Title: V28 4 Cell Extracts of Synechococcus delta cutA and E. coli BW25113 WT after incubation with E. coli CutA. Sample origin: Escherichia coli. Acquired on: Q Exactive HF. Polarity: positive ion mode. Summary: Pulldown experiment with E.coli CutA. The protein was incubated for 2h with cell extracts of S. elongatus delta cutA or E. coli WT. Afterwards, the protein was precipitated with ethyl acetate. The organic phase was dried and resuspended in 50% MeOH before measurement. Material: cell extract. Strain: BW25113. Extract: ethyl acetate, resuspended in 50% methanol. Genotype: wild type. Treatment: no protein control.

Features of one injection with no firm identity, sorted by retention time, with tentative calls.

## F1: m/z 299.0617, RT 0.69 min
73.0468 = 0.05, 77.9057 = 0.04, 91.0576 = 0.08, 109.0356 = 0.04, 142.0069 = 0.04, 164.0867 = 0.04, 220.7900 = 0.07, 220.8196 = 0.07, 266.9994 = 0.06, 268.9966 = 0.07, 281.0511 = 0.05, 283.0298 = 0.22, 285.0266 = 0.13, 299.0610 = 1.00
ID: Reads as metal adduct ion. Confidence 0.52.

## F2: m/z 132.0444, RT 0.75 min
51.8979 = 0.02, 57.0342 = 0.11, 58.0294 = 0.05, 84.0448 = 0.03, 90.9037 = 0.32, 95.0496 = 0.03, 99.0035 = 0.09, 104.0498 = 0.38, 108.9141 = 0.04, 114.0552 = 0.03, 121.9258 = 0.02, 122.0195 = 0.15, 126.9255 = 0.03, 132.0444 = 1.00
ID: Tentative composition C8H6NO+. The call may need more than this one scan.

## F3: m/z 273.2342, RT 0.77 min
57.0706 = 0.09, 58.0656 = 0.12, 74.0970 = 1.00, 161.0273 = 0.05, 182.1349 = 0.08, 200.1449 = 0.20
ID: Fragments with one fitting formula: 74.0970 C4H12N+, 58.0656 C3H8N+. No formula scored well. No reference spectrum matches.

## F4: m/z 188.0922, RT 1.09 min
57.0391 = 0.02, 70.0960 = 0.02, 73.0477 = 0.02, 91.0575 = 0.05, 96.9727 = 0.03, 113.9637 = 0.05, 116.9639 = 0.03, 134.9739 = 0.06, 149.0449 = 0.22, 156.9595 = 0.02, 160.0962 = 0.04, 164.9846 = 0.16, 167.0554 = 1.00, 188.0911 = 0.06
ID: Reads as siloxane background ion. Confidence 0.95.

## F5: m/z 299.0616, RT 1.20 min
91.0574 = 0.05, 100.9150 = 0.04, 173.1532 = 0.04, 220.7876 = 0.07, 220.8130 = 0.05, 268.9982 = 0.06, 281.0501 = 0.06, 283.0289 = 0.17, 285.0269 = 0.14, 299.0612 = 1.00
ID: Reads as metal adduct ion. Confidence 0.52.

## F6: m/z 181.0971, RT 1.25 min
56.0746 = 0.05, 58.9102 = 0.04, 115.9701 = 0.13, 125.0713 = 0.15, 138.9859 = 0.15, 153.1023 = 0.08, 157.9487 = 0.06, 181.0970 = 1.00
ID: Tentative composition C9H13N2O2+.

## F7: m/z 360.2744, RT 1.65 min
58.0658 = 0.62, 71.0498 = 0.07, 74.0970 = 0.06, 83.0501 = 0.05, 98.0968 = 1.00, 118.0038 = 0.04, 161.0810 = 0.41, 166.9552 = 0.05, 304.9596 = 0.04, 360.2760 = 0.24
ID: Tentative composition C19H38NO5+. Confidence 0.51.
Assigned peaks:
58.0658 C3H8N+
71.0498 C4H7O+
74.0970 C4H12N+
83.0501 C5H7O+
98.0968 C6H12N+
161.0810 C7H13O4+
360.2760 precursor

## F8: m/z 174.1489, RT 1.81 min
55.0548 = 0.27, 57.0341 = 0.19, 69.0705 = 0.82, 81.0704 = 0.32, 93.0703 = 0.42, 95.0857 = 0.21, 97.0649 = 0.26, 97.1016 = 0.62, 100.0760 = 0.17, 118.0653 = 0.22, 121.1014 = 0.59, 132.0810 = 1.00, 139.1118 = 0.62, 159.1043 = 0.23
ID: Likely formula C9H16O2 ([M+NH4]+, ion C9H20NO2+). Confidence 0.84.
Assigned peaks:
55.0548 C4H7+
57.0341 C3H5O+
69.0705 C5H9+
81.0704 C6H9+ (loss of C3H11NO2)
93.0703 C7H9+ (loss of C2H11NO2)
95.0857 C7H11+ (loss of C2H9NO2)
97.0649 C6H9O+ (loss of C3H11NO)
97.1016 C7H13+ (loss of C2H7NO2)
121.1014 C9H13+ (loss of 2 H2O + NH3)
139.1118 C9H15O+ (loss of H2O + NH3)
Ranked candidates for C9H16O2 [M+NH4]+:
Hept-trans-2-en-1-yl acetate, CCCCC=CCOC(C)=O 0.10
other 0.90

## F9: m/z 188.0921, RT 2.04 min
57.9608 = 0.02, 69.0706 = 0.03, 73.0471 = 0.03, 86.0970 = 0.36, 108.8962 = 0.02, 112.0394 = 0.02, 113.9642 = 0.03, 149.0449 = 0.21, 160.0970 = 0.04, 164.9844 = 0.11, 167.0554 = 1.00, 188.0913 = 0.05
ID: Reads as siloxane background ion. Confidence 0.95.

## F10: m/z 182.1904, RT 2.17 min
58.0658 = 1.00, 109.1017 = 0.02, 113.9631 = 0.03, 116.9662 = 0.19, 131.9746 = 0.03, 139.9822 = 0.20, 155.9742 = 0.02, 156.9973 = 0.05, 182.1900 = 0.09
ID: Tentative composition C12H24N+. Confidence 0.73.
Assigned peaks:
58.0658 C3H8N+
182.1900 precursor

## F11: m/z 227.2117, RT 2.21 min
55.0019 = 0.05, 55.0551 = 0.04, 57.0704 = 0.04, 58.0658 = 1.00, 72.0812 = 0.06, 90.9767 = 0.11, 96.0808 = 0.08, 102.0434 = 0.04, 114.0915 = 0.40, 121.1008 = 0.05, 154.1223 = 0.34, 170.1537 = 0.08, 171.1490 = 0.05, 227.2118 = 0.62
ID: Likely formula C13H26N2O ([M+H]+, ion C13H27N2O+). Confidence 0.76.
Assigned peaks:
55.0551 C4H7+
57.0704 C4H9+
58.0658 C3H8N+
72.0812 C4H10N+
96.0808 C6H10N+
114.0915 C6H12NO+
121.1008 C9H13+
154.1223 C9H16NO+ (loss of C4H11N)
170.1537 C10H20NO+ (loss of C3H7N)
171.1490 C9H19N2O+ (loss of C4H8)
227.2118 precursor
Ranked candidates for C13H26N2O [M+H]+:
2,8,8,10,10-pentamethyl-1-oxa-5,9-diazaspiro[5.5]undecane, CC1CCNC2(CC(C)(C)NC(C)(C)C2)O1 0.05
C=C(C)OCNC1CC(C)(C)NC(C)(C)C1 0.04
CC1(C)CC2(CC(C)(C)N1)NC(C)(C)CO2 (in silico) 0.03
other 0.88

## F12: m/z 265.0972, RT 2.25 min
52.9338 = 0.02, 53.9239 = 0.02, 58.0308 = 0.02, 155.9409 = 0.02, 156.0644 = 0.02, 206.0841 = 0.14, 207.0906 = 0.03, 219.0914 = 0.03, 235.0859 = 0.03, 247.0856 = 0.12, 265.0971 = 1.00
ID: Tentative composition C16H13N2O2+. The call may need more than this one scan.

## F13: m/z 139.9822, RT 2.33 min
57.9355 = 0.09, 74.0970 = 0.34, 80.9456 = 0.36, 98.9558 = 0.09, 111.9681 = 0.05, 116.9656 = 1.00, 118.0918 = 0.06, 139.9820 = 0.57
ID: Reads as inorganic or metal-containing ion. Confidence 0.80.

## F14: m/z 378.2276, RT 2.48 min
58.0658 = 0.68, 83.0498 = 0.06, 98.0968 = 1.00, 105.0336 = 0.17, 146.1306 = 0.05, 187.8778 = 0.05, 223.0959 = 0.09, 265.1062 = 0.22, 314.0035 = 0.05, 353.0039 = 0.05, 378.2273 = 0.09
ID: Tentative composition C21H32NO5+. Confidence 0.65.
Assigned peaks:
58.0658 C3H8N+
83.0498 C5H7O+
98.0968 C6H12N+
105.0336 C7H5O+
378.2273 precursor
Ranked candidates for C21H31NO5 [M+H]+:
CCCCOC(=O)ON1C(C)(C)CC(OC(=O)c2ccccc2)CC1(C)C 0.11
other 0.89

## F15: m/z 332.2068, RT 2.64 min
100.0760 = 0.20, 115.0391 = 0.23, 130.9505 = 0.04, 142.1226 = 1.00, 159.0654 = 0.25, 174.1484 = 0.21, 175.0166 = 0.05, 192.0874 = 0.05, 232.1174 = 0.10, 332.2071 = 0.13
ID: Tentative composition C16H30NO6+. Confidence 0.83.
Assigned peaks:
100.0760 C5H10NO+
115.0391 C5H7O3+
142.1226 C8H16NO+
159.0654 C7H11O4+
174.1484 C9H20NO2+
192.0874 C7H14NO5+
332.2071 precursor
